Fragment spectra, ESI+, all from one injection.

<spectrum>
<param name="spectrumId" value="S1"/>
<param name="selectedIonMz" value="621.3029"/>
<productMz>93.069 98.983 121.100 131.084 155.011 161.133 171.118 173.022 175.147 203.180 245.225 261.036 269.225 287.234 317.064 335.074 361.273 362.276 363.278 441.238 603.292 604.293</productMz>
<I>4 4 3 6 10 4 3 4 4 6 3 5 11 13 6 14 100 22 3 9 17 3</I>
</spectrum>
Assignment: Probably LPI 20:4, C29H49O12P, as [M+H]+. Observed at 495 s.
Fragment ions: 98.983 H4O4P+; 131.084 C10H11+; 269.225 C20H29+; 287.234 C20H31O+; 317.064 C16H13O7+; 335.074 C16H15O8+; 361.273 C23H37O3+; 441.238 C23H38O6P+; 603.292 C29H48O11P+ (H2O lost)

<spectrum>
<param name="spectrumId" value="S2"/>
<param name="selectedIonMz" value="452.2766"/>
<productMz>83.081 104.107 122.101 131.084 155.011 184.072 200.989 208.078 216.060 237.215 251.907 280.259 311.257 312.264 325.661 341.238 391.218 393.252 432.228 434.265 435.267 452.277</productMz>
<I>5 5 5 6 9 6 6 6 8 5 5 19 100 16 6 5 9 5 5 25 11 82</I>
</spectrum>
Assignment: Tentative composition C21H43NO7P+. This scan alone may not settle the call. Observed at 473 s.
Fragment ions: 104.107 C5H14NO+; 131.084 C10H11+; 184.072 C5H15NO4P+; 311.257 C19H35O3+; 434.265 C21H41NO6P+ (H2O lost); 452.277 C21H43NO7P+ precursor

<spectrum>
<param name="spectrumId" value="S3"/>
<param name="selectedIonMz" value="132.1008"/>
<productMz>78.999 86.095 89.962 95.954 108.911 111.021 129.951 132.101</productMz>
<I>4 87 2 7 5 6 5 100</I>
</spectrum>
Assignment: Ion C6H14NO2+, likely [M+H]+ of C6H13NO2; structure open. Observed at 478 s.
Chance of each structure for C6H13NO2 [M+H]+: 10% Isoleucine, CCC(C)C(N)C(=O)O; 90% other
Fragment ions: 86.095 C5H12N+ (CH2O2 lost); 132.101 C6H14NO2+ precursor

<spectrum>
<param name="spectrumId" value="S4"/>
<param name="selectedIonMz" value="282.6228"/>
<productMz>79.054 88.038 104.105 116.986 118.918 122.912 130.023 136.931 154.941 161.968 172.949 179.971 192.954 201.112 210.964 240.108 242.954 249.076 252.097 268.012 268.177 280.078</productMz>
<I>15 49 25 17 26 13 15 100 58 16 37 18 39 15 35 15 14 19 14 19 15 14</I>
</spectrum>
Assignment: Reads as inorganic or metal-containing ion. This scan alone may not settle the call. Observed at 491 s.

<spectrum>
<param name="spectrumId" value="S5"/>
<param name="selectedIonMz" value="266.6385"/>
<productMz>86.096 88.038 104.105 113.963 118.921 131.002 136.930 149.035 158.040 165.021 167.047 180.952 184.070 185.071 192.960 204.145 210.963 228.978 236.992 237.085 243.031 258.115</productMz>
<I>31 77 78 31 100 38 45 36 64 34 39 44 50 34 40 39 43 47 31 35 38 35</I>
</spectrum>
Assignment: Unassigned. Observed at 475 s.

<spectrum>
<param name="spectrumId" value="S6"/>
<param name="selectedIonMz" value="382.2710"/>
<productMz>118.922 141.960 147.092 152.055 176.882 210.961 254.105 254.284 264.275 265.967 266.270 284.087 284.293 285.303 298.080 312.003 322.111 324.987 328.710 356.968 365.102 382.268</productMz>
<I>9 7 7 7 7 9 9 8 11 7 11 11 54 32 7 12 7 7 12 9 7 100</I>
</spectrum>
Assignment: A weak lead: SPBP 18:0;O2, C18H40NO5P, [M+H]+. Observed at 468 s.

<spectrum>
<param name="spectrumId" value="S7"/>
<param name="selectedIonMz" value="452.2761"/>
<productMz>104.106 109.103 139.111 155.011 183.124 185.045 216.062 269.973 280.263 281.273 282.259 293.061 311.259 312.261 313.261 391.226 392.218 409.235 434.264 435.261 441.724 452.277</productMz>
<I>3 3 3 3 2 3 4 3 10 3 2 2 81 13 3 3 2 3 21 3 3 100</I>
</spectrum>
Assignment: The ion is C21H43NO7P+. This scan alone may not settle the call. Observed at 472 s.

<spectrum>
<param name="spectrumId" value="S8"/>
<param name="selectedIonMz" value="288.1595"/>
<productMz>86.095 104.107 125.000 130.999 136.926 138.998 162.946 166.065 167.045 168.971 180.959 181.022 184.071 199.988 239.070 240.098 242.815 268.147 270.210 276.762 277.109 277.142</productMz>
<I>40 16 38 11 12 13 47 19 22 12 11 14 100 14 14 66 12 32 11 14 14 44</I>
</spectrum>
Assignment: Small ions: 104.107 C5H14NO+, 86.095 C5H12N+. Often a marker: 104.107 (choline); isomers are possible. Observed at 499 s.

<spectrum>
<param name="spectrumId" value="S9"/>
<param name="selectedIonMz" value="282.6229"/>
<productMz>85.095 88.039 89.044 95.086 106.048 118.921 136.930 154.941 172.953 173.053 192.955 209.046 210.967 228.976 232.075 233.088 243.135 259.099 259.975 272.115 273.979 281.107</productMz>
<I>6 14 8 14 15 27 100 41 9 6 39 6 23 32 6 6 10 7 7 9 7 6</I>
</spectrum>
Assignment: Reads as inorganic or metal-containing ion. Observed at 490 s.

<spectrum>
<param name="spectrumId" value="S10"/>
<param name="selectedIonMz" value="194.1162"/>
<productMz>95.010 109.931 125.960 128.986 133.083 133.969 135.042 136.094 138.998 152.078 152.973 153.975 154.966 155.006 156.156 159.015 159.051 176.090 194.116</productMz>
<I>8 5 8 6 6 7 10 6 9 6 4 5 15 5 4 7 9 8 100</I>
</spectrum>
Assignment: Tentative composition C11H16NO2+. This scan alone may not settle the call. Observed at 464 s.

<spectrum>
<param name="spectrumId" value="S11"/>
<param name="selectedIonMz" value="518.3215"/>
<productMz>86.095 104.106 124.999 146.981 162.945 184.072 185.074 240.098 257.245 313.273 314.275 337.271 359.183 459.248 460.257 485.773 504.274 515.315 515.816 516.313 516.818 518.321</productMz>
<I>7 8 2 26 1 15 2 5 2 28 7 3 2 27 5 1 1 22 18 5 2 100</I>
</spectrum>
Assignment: A weak lead: LPC 16:0, C24H50NO7P, [M+Na]+. This scan alone may not settle the call. Observed at 497 s.
Fragment ions: 86.095 C5H12N+; 104.106 C5H14NO+; 146.981 C2H5NaO4P+; 257.245 C16H33O2+; 337.271 C21H37O3+; 518.321 C24H50NNaO7P+ precursor

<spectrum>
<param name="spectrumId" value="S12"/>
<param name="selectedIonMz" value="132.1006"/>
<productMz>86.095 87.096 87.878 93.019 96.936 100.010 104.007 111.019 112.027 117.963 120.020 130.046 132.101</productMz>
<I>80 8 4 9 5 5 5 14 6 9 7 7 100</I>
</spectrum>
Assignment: Ion C6H14NO2+, likely [M+H]+ of C6H13NO2; structure open. This scan alone may not settle the call. Observed at 466 s.
Chance of each structure for C6H13NO2 [M+H]+: 16% Leucine, CC(C)CC(N)C(=O)O; 3% Isoleucine, CCC(C)C(N)C(=O)O; 81% other
Fragment ions: 86.095 C5H12N+ (CH2O2 lost); 132.101 C6H14NO2+ precursor

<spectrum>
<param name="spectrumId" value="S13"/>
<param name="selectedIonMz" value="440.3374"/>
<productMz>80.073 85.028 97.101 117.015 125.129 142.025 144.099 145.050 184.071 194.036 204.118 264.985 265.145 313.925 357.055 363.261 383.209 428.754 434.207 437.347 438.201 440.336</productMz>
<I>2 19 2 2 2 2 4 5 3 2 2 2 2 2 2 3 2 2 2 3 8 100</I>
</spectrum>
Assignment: Tentative composition C25H46NO5+. Observed at 466 s.

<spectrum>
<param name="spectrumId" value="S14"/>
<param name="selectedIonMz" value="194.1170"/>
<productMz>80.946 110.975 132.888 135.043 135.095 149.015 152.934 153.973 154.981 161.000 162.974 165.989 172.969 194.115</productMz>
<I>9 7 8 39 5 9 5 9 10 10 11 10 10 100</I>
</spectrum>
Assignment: Tentative composition C11H16NO2+. Observed at 478 s.

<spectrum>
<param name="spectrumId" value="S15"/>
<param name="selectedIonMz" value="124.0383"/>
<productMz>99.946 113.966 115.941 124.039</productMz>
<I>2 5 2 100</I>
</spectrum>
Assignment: Tentative composition C6H6NO2+. This scan alone may not settle the call. Observed at 478 s.

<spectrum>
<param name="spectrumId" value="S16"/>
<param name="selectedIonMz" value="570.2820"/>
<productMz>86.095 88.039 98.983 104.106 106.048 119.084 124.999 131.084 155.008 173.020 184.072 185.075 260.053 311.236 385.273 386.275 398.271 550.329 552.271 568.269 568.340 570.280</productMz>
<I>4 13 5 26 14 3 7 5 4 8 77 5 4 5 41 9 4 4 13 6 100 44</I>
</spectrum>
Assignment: The ion is C28H45NO9P+. Observed at 494 s.
Fragment ions: 86.095 C5H12N+; 88.039 C3H6NO2+; 98.983 H4O4P+; 104.106 C5H14NO+; 106.048 C3H8NO3+; 124.999 C2H6O4P+; 131.084 C10H11+; 173.020 C3H10O6P+; 184.072 C5H15NO4P+; 311.236 C22H31O+; 385.273 C25H37O3+; 552.271 C28H43NO8P+ (H2O lost); 570.280 C28H45NO9P+ precursor

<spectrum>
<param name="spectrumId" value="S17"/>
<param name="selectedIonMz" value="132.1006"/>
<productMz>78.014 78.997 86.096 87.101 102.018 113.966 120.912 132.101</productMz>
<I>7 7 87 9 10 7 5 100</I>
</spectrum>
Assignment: Ion C6H14NO2+, likely [M+H]+ of C6H13NO2; structure open. This scan alone may not settle the call. Observed at 469 s.
Chance of each structure for C6H13NO2 [M+H]+: 43% Leucine, CC(C)CC(N)C(=O)O; 6% Isoleucine, CCC(C)C(N)C(=O)O; 51% other
Fragment ions: 86.096 C5H12N+ (CH2O2 lost); 132.101 C6H14NO2+ precursor

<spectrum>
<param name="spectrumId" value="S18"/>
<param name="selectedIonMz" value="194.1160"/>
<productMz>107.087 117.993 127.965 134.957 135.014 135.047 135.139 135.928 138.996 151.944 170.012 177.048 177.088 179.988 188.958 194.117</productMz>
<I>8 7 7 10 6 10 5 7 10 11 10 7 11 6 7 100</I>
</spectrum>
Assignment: Tentative composition C11H16NO2+. This scan alone may not settle the call. Observed at 467 s.

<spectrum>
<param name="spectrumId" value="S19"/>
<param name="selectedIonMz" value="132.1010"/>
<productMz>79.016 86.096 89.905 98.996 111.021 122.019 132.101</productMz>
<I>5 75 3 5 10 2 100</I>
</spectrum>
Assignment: Tentatively Leucine, CC(C)CC(N)C(=O)O or a related isomer (C6H13NO2, [M+H]+). Class: Carboxylic acids and derivatives. This scan alone may not settle the call. Observed at 479 s.
Chance of each structure for C6H13NO2 [M+H]+: 51% Leucine, CC(C)CC(N)C(=O)O; 6% Isoleucine, CCC(C)C(N)C(=O)O; 43% other
Fragment ions: 86.096 C5H12N+ (CH2O2 lost); 132.101 C6H14NO2+ precursor

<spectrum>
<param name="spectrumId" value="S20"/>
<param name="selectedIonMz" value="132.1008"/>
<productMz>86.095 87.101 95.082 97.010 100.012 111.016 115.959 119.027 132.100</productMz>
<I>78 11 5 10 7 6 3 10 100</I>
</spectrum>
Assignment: Ion C6H14NO2+, likely [M+H]+ of C6H13NO2; structure open. Class: Carboxylic acids and derivatives. This scan alone may not settle the call. Observed at 467 s.
Chance of each structure for C6H13NO2 [M+H]+: 43% Leucine, CC(C)CC(N)C(=O)O; 6% Isoleucine, CCC(C)C(N)C(=O)O; 51% other
Fragment ions: 86.095 C5H12N+ (CH2O2 lost); 132.100 C6H14NO2+ precursor

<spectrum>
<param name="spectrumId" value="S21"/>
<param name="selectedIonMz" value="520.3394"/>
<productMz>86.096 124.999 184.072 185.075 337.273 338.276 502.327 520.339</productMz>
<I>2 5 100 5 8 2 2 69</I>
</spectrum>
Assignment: Probably LPC 18:2, C26H50NO7P, as [M+H]+. Observed at 483 s.
Fragment ions: 124.999 C2H6O4P+; 184.072 C5H15NO4P+; 520.339 C26H51NO7P+ precursor

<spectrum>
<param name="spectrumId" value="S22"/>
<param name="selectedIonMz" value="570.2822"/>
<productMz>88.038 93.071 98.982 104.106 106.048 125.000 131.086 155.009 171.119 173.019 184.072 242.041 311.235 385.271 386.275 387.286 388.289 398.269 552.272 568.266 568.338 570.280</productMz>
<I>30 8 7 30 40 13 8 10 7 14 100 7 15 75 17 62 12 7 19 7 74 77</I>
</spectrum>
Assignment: A weak lead: LPS 22:6, C28H44NO9P, [M+H]+. Observed at 496 s.
Fragment ions: 88.038 C3H6NO2+; 104.106 C5H14NO+; 106.048 C3H8NO3+; 155.009 C3H8O5P+; 173.019 C3H10O6P+; 184.072 C5H15NO4P+; 311.235 C22H31O+; 385.271 C25H37O3+; 387.286 C25H39O3+; 570.280 C28H45NO9P+ precursor

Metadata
Organism: Mus musculus
Instrument: maXis
Study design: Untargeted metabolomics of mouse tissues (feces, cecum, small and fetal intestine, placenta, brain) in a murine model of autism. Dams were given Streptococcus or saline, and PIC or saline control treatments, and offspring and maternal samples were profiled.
Study: CalTech murine model autism study
Tags: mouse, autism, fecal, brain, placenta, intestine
